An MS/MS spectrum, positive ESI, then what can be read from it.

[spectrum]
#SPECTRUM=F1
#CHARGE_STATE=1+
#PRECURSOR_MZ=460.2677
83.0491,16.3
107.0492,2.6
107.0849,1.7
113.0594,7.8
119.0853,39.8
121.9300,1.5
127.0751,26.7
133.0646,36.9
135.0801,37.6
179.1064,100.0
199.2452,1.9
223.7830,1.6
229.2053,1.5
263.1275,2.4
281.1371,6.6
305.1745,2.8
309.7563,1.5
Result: Likely formula C26H34O6 ([M+NH4]+, ion C26H38NO6+). A better scan would help confirm this. (p = 0.76). tR 300 s.
Peak formulas, by exact mass: 281.1371: C15H21O5+ | 179.1064: C11H15O2+ | 135.0801: C9H11O+ | 133.0646: C9H9O+ | 127.0751: C7H11O2+ | 119.0853: C9H11+ | 113.0594: C6H9O2+ | 83.0491: C5H7O+

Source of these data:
Sample origin: Homo sapiens
MS platform: Q Exactive
Study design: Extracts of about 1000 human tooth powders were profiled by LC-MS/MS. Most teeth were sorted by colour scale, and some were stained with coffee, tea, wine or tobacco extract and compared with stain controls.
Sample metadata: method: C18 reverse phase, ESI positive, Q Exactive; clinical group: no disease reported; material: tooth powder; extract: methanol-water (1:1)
Project: phase2 1000 teeth
Accession: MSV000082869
